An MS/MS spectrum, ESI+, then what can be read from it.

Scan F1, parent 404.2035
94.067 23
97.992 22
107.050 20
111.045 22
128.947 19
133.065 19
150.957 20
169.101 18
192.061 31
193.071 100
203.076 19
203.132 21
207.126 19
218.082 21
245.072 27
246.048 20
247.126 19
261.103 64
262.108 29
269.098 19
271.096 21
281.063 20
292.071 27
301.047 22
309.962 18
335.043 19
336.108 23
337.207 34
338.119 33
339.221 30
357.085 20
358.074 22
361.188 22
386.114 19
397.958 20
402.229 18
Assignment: By mass alone: 169.101 C13H13+, 111.045 C6H7O2+. It comes off at 103 s.

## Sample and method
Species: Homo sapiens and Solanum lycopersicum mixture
Instrument: maXis
Preparation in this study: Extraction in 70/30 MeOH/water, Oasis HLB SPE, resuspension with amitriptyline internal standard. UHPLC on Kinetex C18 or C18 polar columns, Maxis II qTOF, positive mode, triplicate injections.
Serum percent: 0
Material: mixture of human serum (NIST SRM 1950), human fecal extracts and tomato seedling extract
Extract: 70/30 methanol/water, SPE Oasis HLB
Title: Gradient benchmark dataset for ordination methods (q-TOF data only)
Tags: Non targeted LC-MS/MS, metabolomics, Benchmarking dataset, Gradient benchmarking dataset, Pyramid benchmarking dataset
